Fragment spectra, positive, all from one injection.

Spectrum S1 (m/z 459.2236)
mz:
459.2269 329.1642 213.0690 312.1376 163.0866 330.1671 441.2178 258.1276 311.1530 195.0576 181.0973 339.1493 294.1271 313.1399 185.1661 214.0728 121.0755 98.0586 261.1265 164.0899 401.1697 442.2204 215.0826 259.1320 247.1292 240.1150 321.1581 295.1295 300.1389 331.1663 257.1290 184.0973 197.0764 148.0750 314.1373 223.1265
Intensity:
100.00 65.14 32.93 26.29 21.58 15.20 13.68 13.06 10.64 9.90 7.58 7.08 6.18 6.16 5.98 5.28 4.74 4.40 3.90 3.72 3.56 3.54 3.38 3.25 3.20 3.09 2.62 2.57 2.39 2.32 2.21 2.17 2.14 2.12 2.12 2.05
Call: Candidate ion formulas, none certain: C28H31N2O4+ 0.09. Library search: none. Retention time: 3.7 min.

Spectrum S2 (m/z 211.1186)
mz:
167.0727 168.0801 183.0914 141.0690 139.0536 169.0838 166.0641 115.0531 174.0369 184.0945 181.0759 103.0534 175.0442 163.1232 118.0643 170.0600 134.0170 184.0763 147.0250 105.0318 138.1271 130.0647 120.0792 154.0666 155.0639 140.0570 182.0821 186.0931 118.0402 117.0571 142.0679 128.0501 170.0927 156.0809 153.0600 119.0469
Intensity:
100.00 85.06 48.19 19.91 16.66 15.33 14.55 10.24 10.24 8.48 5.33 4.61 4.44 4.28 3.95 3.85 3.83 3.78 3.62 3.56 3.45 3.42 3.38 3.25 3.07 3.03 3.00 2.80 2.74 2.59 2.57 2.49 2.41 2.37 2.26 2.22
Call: C14H15N2+; most likely C14H14N2 as [M+H]+. No structure assigned. Estimated probability 0.83. Retention time: 3.7 min.
Fragment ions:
- m/z 183.0914 C12H11N2+ (loss of C2H4)
- m/z 181.0759 C12H9N2+ (loss of C2H6)
- m/z 168.0801 C12H10N+ (loss of C2H5N)
- m/z 166.0641 C12H8N+ (loss of C2H7N)
- m/z 141.0690 C11H9+ (loss of C3H6N2)
- m/z 139.0536 C11H7+ (loss of C3H8N2)
- m/z 115.0531 C9H7+ (loss of C5H8N2)
- m/z 103.0534 C8H7+

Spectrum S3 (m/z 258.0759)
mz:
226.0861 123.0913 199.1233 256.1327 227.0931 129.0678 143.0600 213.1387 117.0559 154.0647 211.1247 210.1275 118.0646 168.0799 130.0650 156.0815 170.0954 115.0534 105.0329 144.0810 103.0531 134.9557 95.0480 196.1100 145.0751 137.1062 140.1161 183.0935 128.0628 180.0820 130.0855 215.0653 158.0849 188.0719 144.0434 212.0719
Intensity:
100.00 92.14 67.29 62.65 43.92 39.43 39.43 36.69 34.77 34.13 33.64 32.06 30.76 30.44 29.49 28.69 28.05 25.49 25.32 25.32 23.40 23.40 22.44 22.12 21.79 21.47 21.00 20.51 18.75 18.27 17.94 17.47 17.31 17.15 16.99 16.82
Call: Mass differences fit CH2O2 to 212.0719, C2H8NO4P to 117.0559. Formula: undetermined. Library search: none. Retention time: 4.2 min.

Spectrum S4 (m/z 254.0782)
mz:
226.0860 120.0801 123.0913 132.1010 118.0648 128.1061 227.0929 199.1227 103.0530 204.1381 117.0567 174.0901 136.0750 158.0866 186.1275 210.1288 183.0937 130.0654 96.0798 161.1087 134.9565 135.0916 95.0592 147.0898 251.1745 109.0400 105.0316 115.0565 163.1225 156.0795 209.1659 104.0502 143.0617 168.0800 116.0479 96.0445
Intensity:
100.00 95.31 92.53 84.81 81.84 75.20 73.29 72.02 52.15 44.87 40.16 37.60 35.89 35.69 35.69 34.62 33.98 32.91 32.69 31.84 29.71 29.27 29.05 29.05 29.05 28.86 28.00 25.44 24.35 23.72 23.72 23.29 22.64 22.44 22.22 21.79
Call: Mass differences fit C3H2O3 to 168.0800. Formula: undetermined. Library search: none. Retention time: 4.2 min.

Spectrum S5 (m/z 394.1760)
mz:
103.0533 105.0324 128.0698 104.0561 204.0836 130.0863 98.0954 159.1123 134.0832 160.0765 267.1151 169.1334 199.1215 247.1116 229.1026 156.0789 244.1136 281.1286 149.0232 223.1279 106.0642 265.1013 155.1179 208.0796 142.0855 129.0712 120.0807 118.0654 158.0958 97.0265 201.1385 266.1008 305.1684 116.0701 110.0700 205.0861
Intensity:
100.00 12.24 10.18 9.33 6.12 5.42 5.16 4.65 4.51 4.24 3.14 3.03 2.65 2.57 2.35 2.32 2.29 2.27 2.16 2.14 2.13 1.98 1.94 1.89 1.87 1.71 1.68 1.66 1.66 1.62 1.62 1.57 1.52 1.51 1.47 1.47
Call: Small ions: 98.0954 C6H12N+. Candidate ion formulas, none certain: C19H28N3O4S+ 0.13. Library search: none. Retention time: 4.3 min.

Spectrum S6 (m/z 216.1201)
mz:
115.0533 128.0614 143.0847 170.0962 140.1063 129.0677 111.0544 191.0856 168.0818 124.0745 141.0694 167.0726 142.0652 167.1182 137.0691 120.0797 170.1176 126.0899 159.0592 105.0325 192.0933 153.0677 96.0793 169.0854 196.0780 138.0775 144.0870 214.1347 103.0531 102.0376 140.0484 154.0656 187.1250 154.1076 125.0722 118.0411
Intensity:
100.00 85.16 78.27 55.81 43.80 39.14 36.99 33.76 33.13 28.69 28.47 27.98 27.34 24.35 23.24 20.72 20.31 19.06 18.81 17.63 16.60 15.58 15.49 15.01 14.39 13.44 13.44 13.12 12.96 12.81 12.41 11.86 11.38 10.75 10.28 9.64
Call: Ion formula probably C13H15N2O+. The selected precursor is its M+1 isotope peak. Estimated probability 0.64. Retention time: 4.4 min.

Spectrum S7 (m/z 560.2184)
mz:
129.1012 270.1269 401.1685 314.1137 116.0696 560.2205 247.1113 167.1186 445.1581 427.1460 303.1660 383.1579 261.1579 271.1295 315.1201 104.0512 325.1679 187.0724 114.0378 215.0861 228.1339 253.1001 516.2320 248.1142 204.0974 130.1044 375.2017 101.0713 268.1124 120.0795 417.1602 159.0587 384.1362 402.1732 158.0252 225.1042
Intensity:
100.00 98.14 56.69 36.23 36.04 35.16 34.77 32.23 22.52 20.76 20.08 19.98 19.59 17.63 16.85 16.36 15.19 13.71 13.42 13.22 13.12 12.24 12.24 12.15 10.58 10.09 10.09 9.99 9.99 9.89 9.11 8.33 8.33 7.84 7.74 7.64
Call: Mass differences fit CO2 to 516.2320. Small ions: 167.1186 C9H15N2O+, 116.0696 C5H10NO2+, 101.0713 C4H9N2O+. Formula: undetermined. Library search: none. Retention time: 4.4 min.

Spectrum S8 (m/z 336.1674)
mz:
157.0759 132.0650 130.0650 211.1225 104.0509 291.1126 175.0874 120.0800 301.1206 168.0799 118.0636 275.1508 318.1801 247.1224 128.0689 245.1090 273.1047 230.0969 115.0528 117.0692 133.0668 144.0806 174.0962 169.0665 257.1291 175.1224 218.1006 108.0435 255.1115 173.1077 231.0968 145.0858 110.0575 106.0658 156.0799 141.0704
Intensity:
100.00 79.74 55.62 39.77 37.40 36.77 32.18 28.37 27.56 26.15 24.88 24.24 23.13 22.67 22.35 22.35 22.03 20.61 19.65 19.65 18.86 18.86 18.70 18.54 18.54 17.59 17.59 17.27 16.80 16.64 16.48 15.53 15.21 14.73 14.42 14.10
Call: Mass differences fit C2H7N to 291.1126. Formula: undetermined. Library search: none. Retention time: 4.4 min.

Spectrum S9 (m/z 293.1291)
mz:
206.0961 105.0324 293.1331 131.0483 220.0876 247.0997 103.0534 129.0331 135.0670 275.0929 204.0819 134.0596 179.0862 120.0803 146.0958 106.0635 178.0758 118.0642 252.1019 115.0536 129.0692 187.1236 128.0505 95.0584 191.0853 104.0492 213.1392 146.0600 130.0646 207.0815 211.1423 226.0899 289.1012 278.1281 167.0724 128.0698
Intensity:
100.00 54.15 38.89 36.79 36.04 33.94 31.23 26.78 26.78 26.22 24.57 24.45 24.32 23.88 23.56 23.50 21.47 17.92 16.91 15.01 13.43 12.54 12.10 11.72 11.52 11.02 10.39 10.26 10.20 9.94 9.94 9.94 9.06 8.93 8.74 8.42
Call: Candidate ion formulas, none certain: C15H21N2O2S+ 0.23; C18H17N2O2+ 0.08. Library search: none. Retention time: 4.4 min.

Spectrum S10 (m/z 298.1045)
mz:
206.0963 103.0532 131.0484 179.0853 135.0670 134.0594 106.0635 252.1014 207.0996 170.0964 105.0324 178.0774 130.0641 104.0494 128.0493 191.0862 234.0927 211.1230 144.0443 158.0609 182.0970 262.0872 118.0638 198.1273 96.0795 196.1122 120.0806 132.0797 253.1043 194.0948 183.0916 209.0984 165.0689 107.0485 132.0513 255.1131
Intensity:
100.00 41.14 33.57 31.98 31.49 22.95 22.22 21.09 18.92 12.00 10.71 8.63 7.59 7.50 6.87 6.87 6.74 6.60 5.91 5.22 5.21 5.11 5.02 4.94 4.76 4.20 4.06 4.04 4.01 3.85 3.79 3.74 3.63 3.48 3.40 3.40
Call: Mass differences fit CH2O2 to 252.1014. Candidate ion formulas, none certain: C17H16NO4+ 0.89. If right, neutral C17H15NO4, [M+H]+. Under C17H16NO4+: assigned ions: 262.0872 C17H12NO2+, 252.1014 C16H14NO2+, 234.0927 C16H12NO+, 206.0963 C15H12N+, 198.1273 C14H16N+, 196.1122 C14H14N+, 191.0862 C15H11+, 182.0970 C13H12N+, 179.0853 C14H11+, 170.0964 C12H12N+, 158.0609 C10H8NO+, 144.0443 C9H6NO+, 134.0594 C8H8NO+, 132.0797 C9H10N+, 131.0484 C9H7O+, 130.0641 C9H8N+, 128.0493 C9H6N+, 120.0806 C8H10N+, 118.0638 C8H8N+, 106.0635 C7H8N+, 105.0324 C7H5O+, 104.0494 C7H6N+, 103.0532 C8H7+, 96.0795 C6H10N+. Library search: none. Retention time: 4.5 min.

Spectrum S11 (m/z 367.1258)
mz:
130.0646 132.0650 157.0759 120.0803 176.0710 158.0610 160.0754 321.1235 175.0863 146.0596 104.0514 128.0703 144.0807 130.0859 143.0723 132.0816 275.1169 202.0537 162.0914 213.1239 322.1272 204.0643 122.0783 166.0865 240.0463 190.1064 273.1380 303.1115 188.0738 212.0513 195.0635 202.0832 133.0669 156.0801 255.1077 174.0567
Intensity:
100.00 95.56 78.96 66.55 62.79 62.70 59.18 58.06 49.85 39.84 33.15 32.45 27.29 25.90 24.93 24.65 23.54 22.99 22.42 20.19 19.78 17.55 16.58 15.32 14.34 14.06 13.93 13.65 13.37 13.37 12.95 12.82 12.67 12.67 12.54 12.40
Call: Mass differences fit CH2O2 to 321.1235, CH2O2 + H2O to 303.1115. Candidate ion formulas, none certain: C20H19N2O5+ 0.81. If right, neutral C20H18N2O5, [M+H]+. Under C20H19N2O5+: assigned ions: 321.1235 C19H17N2O3+, 303.1115 C19H15N2O2+, 275.1169 C18H15N2O+, 204.0643 C11H10NO3+, 202.0832 C12H12NO2+, 195.0635 C10H11O4+, 176.0710 C10H10NO2+, 175.0863 C10H11N2O+, 166.0865 C9H12NO2+, 162.0914 C10H12NO+, 160.0754 C10H10NO+, 158.0610 C10H8NO+, 157.0759 C10H9N2+, 156.0801 C11H10N+, 146.0596 C9H8NO+, 132.0816 C9H10N+, 132.0650 C5H10NO3+, 130.0859 C6H12NO2+, 130.0646 C9H8N+, 128.0703 C6H10NO2+, 120.0803 C8H10N+. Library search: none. Retention time: 4.5 min.

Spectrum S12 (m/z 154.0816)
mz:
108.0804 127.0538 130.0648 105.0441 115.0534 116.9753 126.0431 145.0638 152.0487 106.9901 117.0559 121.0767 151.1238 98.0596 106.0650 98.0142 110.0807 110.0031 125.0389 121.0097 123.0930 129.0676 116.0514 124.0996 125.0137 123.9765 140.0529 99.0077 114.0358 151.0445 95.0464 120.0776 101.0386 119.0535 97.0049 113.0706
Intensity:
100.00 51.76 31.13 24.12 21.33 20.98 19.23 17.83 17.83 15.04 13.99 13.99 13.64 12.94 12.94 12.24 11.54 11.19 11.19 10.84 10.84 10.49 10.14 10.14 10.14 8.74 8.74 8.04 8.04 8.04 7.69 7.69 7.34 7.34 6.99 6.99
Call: Formula: undetermined. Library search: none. Retention time: 4.8 min.

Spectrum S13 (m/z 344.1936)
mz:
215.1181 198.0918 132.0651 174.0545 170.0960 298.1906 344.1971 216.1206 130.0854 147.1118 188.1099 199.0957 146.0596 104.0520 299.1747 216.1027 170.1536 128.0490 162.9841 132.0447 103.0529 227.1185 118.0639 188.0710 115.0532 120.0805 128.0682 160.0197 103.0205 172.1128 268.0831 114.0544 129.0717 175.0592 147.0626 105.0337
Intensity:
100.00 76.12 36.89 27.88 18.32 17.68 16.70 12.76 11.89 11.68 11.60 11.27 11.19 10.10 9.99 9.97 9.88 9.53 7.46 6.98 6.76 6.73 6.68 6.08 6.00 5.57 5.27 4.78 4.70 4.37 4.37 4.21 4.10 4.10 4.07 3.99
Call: Mass differences fit CH2O2 to 298.1906. Candidate ion formulas, none certain: C19H26N3O3+ 0.87. If right, neutral C19H25N3O3, [M+H]+. Under C19H26N3O3+: assigned ions: 299.1747 C18H23N2O2+, 298.1906 C18H24N3O+, 227.1185 C14H15N2O+, 216.1027 C13H14NO2+, 215.1181 C13H15N2O+, 198.0918 C13H12NO+, 188.0710 C11H10NO2+, 174.0545 C10H8NO2+, 172.1128 C12H14N+, 170.1536 C10H20NO+, 170.0960 C12H12N+, 147.1118 C6H15N2O2+, 146.0596 C9H8NO+, 132.0651 C5H10NO3+, 132.0447 C8H6NO+, 130.0854 C6H12NO2+, 128.0682 C6H10NO2+, 128.0490 C9H6N+, 120.0805 C8H10N+, 118.0639 C8H8N+, 115.0532 C9H7+, 114.0544 C5H8NO2+, 103.0529 C8H7+. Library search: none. Retention time: 5.0 min.

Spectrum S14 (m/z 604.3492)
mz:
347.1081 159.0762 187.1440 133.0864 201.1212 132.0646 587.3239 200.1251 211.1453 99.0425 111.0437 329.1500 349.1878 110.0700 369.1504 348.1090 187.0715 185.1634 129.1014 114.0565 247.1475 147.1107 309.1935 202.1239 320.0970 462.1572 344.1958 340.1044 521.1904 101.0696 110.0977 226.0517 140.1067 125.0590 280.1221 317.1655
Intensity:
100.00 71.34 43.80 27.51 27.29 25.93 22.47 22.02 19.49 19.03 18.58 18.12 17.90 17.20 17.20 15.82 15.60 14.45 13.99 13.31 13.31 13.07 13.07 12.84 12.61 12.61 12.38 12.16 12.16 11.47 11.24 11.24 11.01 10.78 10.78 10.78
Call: Mass differences fit NH3 to 587.3239. Small ions: 147.1107 C6H15N2O2+, 110.0977 C7H12N+, 101.0696 C4H9N2O+. Candidate ion formulas, none certain: C39H46N3O3+ 0.12; C32H50N3O8+ 0.09. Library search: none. Retention time: 5.0 min.

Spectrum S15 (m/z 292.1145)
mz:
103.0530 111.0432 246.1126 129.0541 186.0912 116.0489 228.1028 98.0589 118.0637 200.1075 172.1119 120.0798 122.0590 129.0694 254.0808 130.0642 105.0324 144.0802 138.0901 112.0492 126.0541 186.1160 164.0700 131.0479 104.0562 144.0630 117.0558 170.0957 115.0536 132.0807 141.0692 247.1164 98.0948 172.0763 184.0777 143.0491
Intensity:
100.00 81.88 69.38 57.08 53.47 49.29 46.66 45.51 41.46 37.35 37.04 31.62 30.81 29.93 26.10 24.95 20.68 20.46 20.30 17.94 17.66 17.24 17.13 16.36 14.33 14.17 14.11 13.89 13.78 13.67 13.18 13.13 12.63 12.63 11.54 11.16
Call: Mass differences fit C6H10O5 to 130.0642. Candidate ion formulas, none certain: C15H18NO5+ 0.83. If right, neutral C15H17NO5, [M+H]+. Under C15H18NO5+: assigned ions: 246.1126 C14H16NO3+, 228.1028 C14H14NO2+, 200.1075 C13H14NO+, 186.0912 C12H12NO+, 172.1119 C12H14N+, 172.0763 C11H10NO+, 170.0957 C12H12N+, 164.0700 C9H10NO2+, 144.0630 C6H10NO3+, 143.0491 C10H7O+, 141.0692 C11H9+, 138.0901 C8H12NO+, 132.0807 C9H10N+, 131.0479 C9H7O+, 130.0642 C9H8N+, 129.0694 C10H9+, 129.0541 C6H9O3+, 126.0541 C6H8NO2+, 122.0590 C7H8NO+, 120.0798 C8H10N+, 118.0637 C8H8N+, 116.0489 C8H6N+, 115.0536 C9H7+, 111.0432 C6H7O2+, 105.0324 C7H5O+, 103.0530 C8H7+, 98.0948 C6H12N+, 98.0589 C5H8NO+. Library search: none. Retention time: 5.2 min.

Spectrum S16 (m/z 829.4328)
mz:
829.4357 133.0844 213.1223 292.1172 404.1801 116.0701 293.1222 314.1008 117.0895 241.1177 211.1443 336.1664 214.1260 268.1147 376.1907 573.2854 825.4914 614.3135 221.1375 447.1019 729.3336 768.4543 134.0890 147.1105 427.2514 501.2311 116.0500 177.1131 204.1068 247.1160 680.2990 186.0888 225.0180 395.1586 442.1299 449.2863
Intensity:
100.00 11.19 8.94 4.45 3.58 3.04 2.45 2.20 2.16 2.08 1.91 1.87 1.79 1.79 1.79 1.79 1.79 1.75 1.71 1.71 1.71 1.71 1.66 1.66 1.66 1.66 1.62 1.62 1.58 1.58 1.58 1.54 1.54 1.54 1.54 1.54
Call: Small ions: 147.1105 C6H15N2O2+, 116.0701 C5H10NO2+. Formula: undetermined. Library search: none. Retention time: 5.5 min.

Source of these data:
Source: Photorhabdus or Xenorhabdus
Instrument: impact
Preparation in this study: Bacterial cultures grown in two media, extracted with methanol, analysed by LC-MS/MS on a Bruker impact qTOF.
Method: Bruker impact qTOF LC-MS/MS
Extract: methanol
Material: bacterial culture extract
Project: PhotoXeno Thai screen
